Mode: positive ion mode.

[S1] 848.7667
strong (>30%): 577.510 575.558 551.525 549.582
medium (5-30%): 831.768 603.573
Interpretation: Ion formula C53H102NO6+; adduct and structure open. Class: Glycerolipids. This scan alone may not settle the call. Estimated probability 0.98. Eluted at 1655 s.
Peaks:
  603.573 = C40H75O3+
  831.768 = C53H101NO5+•

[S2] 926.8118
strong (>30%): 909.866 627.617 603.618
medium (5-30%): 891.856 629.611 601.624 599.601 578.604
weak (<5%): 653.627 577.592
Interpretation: Ion formula C59H108NO6+; adduct and structure open. This scan alone may not settle the call. Eluted at 1659 s.

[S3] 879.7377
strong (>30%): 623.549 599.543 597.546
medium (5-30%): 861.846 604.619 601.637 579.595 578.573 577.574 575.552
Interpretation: Ion formula C55H100NaO6+; adduct and structure open. This scan alone may not settle the call. Eluted at 1659 s.

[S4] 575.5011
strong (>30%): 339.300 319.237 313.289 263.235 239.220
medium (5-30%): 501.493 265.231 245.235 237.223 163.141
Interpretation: Ion formula C37H67O4+; adduct and structure open. This scan alone may not settle the call. Eluted at 1659 s.

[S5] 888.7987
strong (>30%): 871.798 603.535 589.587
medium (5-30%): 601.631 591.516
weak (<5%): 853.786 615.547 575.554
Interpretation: Ion formula C56H106NO6+; adduct and structure open. This scan alone may not settle the call. Eluted at 1664 s.

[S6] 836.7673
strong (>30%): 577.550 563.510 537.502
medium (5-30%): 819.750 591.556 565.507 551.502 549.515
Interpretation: Ion formula C52H102NO6+; adduct and structure open. This scan alone may not settle the call. Eluted at 1666 s.

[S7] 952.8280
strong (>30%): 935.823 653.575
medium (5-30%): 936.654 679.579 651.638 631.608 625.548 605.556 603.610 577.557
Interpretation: Tentative composition C61H110NO6+. Eluted at 1671 s.

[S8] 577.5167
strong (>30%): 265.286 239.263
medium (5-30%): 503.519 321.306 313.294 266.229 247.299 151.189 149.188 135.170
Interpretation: Ion formula C37H69O4+; adduct and structure open. This scan alone may not settle the call. Eluted at 1678 s.

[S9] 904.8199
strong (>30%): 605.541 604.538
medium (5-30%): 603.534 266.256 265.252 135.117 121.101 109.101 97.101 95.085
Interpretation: Tentative composition C57H108NO6+. The selected precursor is its M+2 isotope peak. Eluted at 1679 s.

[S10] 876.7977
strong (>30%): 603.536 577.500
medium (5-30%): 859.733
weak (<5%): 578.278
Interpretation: Tentative composition C55H106NO6+. Much of the strong signal is not assigned to this ion. Eluted at 1681 s.

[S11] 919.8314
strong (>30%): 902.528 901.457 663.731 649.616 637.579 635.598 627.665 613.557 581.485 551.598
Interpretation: Tentative composition C57H109N2O6+. The selected precursor is its M+2 isotope peak. Eluted at 1682 s.

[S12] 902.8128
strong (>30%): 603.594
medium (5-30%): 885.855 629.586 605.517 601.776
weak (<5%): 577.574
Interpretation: Ion formula C57H108NO6+; adduct and structure open. Class: Glycerolipids. This scan alone may not settle the call. Estimated probability 0.96. Eluted at 1683 s.
Peaks:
  629.586 = C42H77O3+

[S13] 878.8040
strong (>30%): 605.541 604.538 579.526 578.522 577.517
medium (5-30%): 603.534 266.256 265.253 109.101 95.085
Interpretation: Tentative composition C55H106NO6+. The selected precursor is its M+2 isotope peak. Eluted at 1684 s.

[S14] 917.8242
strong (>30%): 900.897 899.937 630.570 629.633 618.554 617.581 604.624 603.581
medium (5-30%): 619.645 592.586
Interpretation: Tentative composition C57H109N2O6+. This scan alone may not settle the call. Estimated probability 0.78. Eluted at 1686 s.
Peaks:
  603.581 = C39H75N2O2+
  617.581 = C36H77N2O5+
  629.633 = C42H81N2O+
  630.570 = C40H74N2O3+•

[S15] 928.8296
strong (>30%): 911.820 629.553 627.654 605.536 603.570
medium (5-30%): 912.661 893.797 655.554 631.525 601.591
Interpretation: Ion formula C59H110NO6+; adduct and structure open. Eluted at 1687 s.

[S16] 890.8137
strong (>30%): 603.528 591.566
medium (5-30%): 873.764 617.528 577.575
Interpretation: Tentative composition C56H108NO6+. Eluted at 1689 s.

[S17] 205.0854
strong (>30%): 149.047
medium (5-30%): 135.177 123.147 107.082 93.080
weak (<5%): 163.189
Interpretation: Ion formula C12H13O3+; adduct and structure open. This scan alone may not settle the call. Much of the strong signal is not assigned to this ion. Eluted at 1695 s.

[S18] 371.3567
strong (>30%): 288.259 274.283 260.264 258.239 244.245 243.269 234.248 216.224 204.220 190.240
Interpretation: Tentative composition C27H45+. The selected precursor is its M+2 isotope peak. Eluted at 1697 s.

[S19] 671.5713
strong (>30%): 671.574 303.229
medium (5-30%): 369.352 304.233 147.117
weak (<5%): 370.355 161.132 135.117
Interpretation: Tentatively the lipid CE 18:2 (C45H76O2, [M+Na]+). Estimated probability 0.58. Eluted at 1697 s.
Peaks:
  147.117 = C11H15+
  161.132 = C12H17+
  303.229 = C18H32NaO2+
  369.352 = C27H45+
  671.574 = C45H76NaO2+ precursor

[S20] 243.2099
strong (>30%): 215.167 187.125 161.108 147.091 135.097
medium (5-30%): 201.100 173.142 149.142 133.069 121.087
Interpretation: Ion formula C18H27+; adduct and structure open. This scan alone may not settle the call. Much of the strong signal is not assigned to this ion. Eluted at 1699 s.

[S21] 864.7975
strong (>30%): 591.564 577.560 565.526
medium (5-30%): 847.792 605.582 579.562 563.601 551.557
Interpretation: Ion formula C54H106NO6+; adduct and structure open. This scan alone may not settle the call. Eluted at 1699 s.

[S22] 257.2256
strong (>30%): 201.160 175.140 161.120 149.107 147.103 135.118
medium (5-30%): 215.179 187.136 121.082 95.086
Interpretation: Ion formula C19H29+; adduct and structure open. This scan alone may not settle the call. Much of the strong signal is not assigned to this ion. Eluted at 1700 s.

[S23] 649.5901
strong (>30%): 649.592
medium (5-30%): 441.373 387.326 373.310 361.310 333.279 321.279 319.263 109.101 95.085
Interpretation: Tentatively the lipid CE 18:2 (C45H76O2, [M+H]+). Estimated probability 0.51. Eluted at 1703 s.
Peaks:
  95.085 = C7H11+
  109.101 = C8H13+
  319.263 = C21H35O2+
  321.279 = C21H37O2+
  333.279 = C22H37O2+
  361.310 = C24H41O2+
  373.310 = C25H41O2+
  387.326 = C26H43O2+
  441.373 = C30H49O2+
  649.592 = C45H77O2+ precursor

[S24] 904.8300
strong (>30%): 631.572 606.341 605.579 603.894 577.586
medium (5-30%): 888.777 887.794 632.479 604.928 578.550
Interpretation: Ion formula C57H110NO6+; adduct and structure open. This scan alone may not settle the call. Eluted at 1707 s.

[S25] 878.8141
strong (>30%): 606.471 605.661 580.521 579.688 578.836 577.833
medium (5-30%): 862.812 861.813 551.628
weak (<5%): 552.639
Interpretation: Likely formula C55H104O6 ([M+NH4]+, ion C55H108NO6+). Much of the strong signal is not assigned to this ion. Eluted at 1707 s.

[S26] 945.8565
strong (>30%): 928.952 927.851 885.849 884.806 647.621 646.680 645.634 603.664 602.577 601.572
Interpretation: Tentative composition C59H113N2O6+. This ion alone may not settle the call. Estimated probability 0.68. Eluted at 1711 s.
Peaks:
  602.577 = C39H74N2O2+•
  884.806 = C57H106NO5+ loss of C2H7NO
  885.849 = C58H111NO4+•
  927.851 = C59H111N2O5+ loss of H2O

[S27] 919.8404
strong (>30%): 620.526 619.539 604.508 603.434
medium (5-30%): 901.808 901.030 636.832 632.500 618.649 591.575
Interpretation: Tentative composition C57H111N2O6+. This ion alone may not settle the call. Estimated probability 0.75. Eluted at 1712 s.
Peaks:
  604.508 = C38H68O5+•
  619.539 = C38H71N2O4+
  620.526 = C38H70NO5+
  901.808 = C57H107NO6+•

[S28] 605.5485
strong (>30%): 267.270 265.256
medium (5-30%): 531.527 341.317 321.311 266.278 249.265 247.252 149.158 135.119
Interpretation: Tentative composition C39H73O4+. This scan alone may not settle the call. Eluted at 1713 s.

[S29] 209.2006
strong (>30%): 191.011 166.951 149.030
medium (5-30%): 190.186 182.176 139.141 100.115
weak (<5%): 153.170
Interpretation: Ion formula C13H25N2+; adduct and structure open. This scan alone may not settle the call. Much of the strong signal is not assigned to this ion. Eluted at 1730 s.

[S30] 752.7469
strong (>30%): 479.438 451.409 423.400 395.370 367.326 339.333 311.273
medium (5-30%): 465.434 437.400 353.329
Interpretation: Tentative composition C48H98NO4+. This scan alone may not settle the call. Much of the strong signal is not assigned to this ion. Eluted at 1733 s.

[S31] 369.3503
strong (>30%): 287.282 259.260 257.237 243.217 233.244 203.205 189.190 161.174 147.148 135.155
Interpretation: Tentative composition C27H45+. This scan alone may not settle the call. Much of the strong signal is not assigned to this ion. Eluted at 1738 s.

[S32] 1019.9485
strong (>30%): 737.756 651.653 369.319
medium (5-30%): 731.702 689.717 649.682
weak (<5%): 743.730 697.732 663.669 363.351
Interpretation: Tentative composition C72H123O2+. This scan alone may not settle the call. Much of the strong signal is not assigned to this ion. Eluted at 1741 s.

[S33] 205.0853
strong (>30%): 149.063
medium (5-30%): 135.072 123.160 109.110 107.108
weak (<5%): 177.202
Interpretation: Ion formula C12H13O3+; adduct and structure open. This scan alone may not settle the call. Much of the strong signal is not assigned to this ion. Eluted at 1744 s.

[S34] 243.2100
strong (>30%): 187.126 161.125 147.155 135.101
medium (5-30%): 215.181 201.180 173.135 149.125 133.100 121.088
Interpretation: Ion formula C18H27+; adduct and structure open. This scan alone may not settle the call. Much of the strong signal is not assigned to this ion. Eluted at 1744 s.

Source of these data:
Organism or sample type: Homo sapiens
This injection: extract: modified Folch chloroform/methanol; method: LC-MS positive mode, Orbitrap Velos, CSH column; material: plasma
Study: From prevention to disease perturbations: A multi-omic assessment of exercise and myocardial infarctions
